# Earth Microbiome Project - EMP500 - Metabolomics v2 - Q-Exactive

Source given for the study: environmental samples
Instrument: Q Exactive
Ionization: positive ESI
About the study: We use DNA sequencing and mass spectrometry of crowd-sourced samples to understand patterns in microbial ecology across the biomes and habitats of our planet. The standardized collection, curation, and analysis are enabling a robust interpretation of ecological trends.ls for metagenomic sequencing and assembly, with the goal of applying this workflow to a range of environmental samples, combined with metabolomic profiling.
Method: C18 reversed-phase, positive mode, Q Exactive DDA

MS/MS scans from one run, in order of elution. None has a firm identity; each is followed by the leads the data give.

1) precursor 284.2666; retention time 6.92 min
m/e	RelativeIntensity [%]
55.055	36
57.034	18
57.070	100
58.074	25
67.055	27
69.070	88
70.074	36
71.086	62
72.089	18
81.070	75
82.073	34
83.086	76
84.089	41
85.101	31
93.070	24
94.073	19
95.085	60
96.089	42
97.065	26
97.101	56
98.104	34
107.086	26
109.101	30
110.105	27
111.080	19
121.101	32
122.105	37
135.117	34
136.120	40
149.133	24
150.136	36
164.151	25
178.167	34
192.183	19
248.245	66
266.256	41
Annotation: Likely formula C18H34O2 ([M+H]+, ion C18H35O2+). What was isolated is the M+1 isotope of that ion. Estimated probability 0.76.

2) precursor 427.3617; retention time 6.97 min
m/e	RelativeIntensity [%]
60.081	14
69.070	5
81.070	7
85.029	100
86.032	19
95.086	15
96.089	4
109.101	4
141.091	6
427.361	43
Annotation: The ion is C25H48NO4+. Class: Fatty Acyls. What was isolated is the M+1 isotope of that ion. Estimated probability 0.90.

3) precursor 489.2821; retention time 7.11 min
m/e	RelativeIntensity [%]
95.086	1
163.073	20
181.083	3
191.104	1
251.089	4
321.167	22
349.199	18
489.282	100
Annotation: By mass alone: 95.086 C7H11+. Ranked ion formulas (unconfirmed): C26H42NaO7+ 0.39. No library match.

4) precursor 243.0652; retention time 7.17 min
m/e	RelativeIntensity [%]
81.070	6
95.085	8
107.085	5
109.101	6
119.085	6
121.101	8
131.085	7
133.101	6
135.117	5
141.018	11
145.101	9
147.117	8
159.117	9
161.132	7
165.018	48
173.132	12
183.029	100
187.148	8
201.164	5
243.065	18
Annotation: Losses from the precursor: C6H6 to 165.018. Formula: undetermined. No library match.

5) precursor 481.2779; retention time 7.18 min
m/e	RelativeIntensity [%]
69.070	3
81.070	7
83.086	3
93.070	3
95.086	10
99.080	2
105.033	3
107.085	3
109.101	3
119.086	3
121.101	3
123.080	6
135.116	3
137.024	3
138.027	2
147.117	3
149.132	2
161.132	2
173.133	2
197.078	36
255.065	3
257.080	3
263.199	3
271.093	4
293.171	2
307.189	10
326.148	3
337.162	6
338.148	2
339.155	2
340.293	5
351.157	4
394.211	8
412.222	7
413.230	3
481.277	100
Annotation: By mass alone: 173.133 C13H17+, 161.132 C12H17+, 149.132 C11H17+, 123.080 C8H11O+, 119.086 C9H11+, 109.101 C8H13+, 107.085 C8H11+, 99.080 C6H11O+, 95.086 C7H11+, 93.070 C7H9+, 83.086 C6H11+, 81.070 C6H9+, 69.070 C5H9+. Formula: undetermined. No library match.

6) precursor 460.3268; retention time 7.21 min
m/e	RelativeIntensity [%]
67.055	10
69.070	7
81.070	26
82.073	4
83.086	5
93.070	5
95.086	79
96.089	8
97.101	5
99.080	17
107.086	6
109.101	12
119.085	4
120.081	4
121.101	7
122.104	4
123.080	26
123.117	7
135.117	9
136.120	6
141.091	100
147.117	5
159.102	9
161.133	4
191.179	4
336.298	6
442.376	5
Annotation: Likely formula C24H42O7 ([M+NH4]+, ion C24H46NO7+). Estimated probability 0.90.
Peak formulas, by exact mass: 67.055: C5H7+ | 69.070: C5H9+ | 81.070: C6H9+ | 83.086: C6H11+ | 93.070: C7H9+ | 95.086: C7H11+ | 97.101: C7H13+ | 99.080: C6H11O+ | 107.086: C8H11+ | 109.101: C8H13+ | 119.085: C9H11+ | 123.080: C8H11O+ | 123.117: C9H15+ | 141.091: C8H13O2+ | 147.117: C11H15+ | 159.102: C8H15O3+ | 161.133: C12H17+ | 191.179: C14H23+

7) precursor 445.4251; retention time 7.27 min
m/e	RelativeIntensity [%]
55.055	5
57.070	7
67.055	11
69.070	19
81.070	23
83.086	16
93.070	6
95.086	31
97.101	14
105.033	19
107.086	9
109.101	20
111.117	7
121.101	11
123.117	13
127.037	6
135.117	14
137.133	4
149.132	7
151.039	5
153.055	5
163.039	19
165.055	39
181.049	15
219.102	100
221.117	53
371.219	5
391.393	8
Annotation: By mass alone: 149.132 C11H17+, 123.117 C9H15+, 111.117 C8H15+, 109.101 C8H13+, 107.086 C8H11+, 97.101 C7H13+, 95.086 C7H11+, 93.070 C7H9+, 83.086 C6H11+, 81.070 C6H9+, 69.070 C5H9+, 67.055 C5H7+, 57.070 C4H9+. Formula: undetermined. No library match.

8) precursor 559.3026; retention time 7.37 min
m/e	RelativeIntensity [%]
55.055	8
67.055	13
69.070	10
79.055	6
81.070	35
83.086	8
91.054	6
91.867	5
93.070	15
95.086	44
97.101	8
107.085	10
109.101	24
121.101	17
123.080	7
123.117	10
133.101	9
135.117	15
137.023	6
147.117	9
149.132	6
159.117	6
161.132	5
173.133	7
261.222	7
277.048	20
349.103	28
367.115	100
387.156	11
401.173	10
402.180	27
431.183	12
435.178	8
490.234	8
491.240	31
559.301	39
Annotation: Losses from the precursor: C5H8 to 491.240. By mass alone: 173.133 C13H17+, 161.132 C12H17+, 159.117 C12H15+, 149.132 C11H17+, 147.117 C11H15+, 133.101 C10H13+, 123.117 C9H15+, 123.080 C8H11O+, 109.101 C8H13+, 107.085 C8H11+, 97.101 C7H13+, 95.086 C7H11+, 93.070 C7H9+, 91.054 C7H7+, 83.086 C6H11+, 81.070 C6H9+, 79.055 C6H7+, 67.055 C5H7+, 55.055 C4H7+. Ranked ion formulas (unconfirmed): C33H44NaO6+ 0.14. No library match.

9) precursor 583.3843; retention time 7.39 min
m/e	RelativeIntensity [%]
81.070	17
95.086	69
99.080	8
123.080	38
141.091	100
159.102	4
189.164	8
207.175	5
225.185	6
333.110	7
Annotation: Likely formula C32H54O9 ([M+H]+, ion C32H55O9+). Estimated probability 0.78.
Peak formulas, by exact mass: 81.070: C6H9+ | 95.086: C7H11+ | 99.080: C6H11O+ | 123.080: C8H11O+ | 141.091: C8H13O2+ | 159.102: C8H15O3+ | 189.164: C14H21+ | 207.175: C14H23O+ | 225.185: C14H25O2+

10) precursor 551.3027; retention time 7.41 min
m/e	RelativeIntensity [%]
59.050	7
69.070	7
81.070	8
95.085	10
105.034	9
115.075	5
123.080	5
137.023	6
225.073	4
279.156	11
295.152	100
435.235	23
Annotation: By mass alone: 123.080 C8H11O+, 95.085 C7H11+, 81.070 C6H9+, 69.070 C5H9+, 59.050 C3H7O+. Formula: undetermined. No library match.

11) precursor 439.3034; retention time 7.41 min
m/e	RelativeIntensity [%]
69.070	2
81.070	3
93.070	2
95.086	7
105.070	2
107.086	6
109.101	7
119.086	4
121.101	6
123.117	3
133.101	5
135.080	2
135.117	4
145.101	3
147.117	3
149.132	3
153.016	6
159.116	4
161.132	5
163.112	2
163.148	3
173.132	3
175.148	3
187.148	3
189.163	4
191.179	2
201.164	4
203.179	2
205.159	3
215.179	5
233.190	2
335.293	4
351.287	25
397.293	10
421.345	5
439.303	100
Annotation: Losses from the precursor: C2H2O to 397.293. By mass alone: 173.132 C13H17+, 163.148 C12H19+, 163.112 C11H15O+, 161.132 C12H17+, 159.116 C12H15+, 149.132 C11H17+, 147.117 C11H15+, 145.101 C11H13+, 135.080 C9H11O+, 133.101 C10H13+, 123.117 C9H15+, 119.086 C9H11+, 109.101 C8H13+, 107.086 C8H11+, 105.070 C8H9+, 95.086 C7H11+, 93.070 C7H9+, 81.070 C6H9+, 69.070 C5H9+. Ranked ion formulas (unconfirmed): C23H44NaO6+ 0.08. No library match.

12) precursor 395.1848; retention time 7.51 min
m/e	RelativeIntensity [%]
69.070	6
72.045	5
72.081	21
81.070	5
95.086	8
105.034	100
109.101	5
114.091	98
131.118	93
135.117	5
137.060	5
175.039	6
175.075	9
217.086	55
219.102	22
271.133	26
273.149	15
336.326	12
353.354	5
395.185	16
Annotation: Best ion formula, uncertain: C24H27O5+.

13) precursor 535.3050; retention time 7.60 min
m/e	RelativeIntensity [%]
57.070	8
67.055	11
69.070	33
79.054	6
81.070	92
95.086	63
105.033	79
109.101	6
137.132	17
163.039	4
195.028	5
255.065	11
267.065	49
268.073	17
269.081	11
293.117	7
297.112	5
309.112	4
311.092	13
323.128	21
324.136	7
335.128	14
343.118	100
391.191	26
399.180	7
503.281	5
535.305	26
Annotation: Likely formula C33H42O6 ([M+H]+, ion C33H43O6+). Estimated probability 0.72.
Ranked candidates for C33H42O6 [M+H]+: ochrocarpinone A, CC(C)=CCC1CC2(CC=C(C)C)C(=O)C(C(=O)c3ccccc3)(C(=O)C3=C2OC(C)(C)C(OO)C3)C1(C)C: 34% | C=C(C)C(O)CC1=C2OC(C(C)(C)O)CC23CC(CC=C(C)C)C(C)(C)C(C(=O)c2ccccc2)(C1=O)C3=O: 3% | other: 63%
Peak formulas, by exact mass: 57.070: C4H9+ | 67.055: C5H7+ | 69.070: C5H9+ | 79.054: C6H7+ | 81.070: C6H9+ | 95.086: C7H11+ | 105.033: C7H5O+ | 109.101: C8H13+ | 137.132: C10H17+ | 163.039: C9H7O3+ | 195.028: C9H7O5+ | 255.065: C15H11O4+ | 267.065: C16H11O4+ | 268.073: C16H12O4+• | 269.081: C16H13O4+ | 293.117: C19H17O3+ | 297.112: C18H17O4+ | 309.112: C19H17O4+ | 311.092: C18H15O5+ | 323.128: C20H19O4+ | 335.128: C21H19O4+ | 343.118: C19H19O6+ | 391.191: C25H27O4+ | 399.180: C23H27O6+ | 503.281: C32H39O5+ (loss of CH4O) | 535.305: precursor

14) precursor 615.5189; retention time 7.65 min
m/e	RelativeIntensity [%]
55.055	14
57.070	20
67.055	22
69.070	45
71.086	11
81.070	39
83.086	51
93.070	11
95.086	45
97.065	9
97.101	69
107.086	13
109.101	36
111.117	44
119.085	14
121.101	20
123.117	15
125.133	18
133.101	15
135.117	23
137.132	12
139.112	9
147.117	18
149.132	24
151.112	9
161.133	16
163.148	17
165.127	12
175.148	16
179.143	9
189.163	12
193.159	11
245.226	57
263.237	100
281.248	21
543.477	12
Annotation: Ranked ion formulas (unconfirmed): C36H71O7+ 0.89. If right, neutral C36H70O7, [M+H]+. If C36H71O7+: peaks explained: 543.477 C36H63O3+, 281.248 C18H33O2+, 263.237 C18H31O+, 245.226 C18H29+, 193.159 C13H21O+, 189.163 C14H21+, 179.143 C12H19O+, 175.148 C13H19+, 165.127 C11H17O+, 163.148 C12H19+, 161.133 C12H17+, 151.112 C10H15O+, 149.132 C11H17+, 147.117 C11H15+, 139.112 C9H15O+, 137.132 C10H17+, 133.101 C10H13+, 125.133 C9H17+, 123.117 C9H15+, 119.085 C9H11+, 111.117 C8H15+, 109.101 C8H13+, 107.086 C8H11+, 97.101 C7H13+, 97.065 C6H9O+, 95.086 C7H11+, 93.070 C7H9+, 83.086 C6H11+, 81.070 C6H9+, 71.086 C5H11+, 69.070 C5H9+, 67.055 C5H7+, 57.070 C4H9+, 55.055 C4H7+. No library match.

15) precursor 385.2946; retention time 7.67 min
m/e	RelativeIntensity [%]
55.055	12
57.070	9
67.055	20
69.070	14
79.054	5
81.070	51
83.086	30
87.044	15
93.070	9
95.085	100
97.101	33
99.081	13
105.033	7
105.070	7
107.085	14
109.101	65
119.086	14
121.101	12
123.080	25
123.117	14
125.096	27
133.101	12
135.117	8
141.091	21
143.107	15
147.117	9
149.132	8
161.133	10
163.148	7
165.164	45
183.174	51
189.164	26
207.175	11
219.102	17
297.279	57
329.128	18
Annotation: Best ion formula, uncertain: C22H41O5+. Estimated probability 0.80.
Peak formulas, by exact mass: 55.055: C4H7+ | 57.070: C4H9+ | 67.055: C5H7+ | 69.070: C5H9+ | 79.054: C6H7+ | 81.070: C6H9+ | 83.086: C6H11+ | 87.044: C4H7O2+ | 93.070: C7H9+ | 95.085: C7H11+ | 97.101: C7H13+ | 99.081: C6H11O+ | 105.033: C7H5O+ | 105.070: C8H9+ | 107.085: C8H11+ | 109.101: C8H13+ | 119.086: C9H11+ | 123.080: C8H11O+ | 123.117: C9H15+ | 125.096: C8H13O+ | 133.101: C10H13+ | 141.091: C8H13O2+ | 143.107: C8H15O2+ | 147.117: C11H15+ | 149.132: C11H17+ | 161.133: C12H17+ | 163.148: C12H19+ | 165.164: C12H21+ | 183.174: C12H23O+ | 189.164: C14H21+ | 207.175: C14H23O+ | 297.279: C19H37O2+ (loss of C3H4O3)

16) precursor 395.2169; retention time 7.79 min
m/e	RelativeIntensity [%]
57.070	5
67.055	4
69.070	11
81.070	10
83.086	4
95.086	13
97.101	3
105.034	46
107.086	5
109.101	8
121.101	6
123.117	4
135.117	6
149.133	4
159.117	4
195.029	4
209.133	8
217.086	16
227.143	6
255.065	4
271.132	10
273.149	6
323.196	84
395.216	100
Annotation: By mass alone: 123.117 C9H15+, 109.101 C8H13+, 107.086 C8H11+, 95.086 C7H11+, 81.070 C6H9+, 69.070 C5H9+, 57.070 C4H9+. Ranked ion formulas (unconfirmed): C20H31N2O6+ 0.27. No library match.
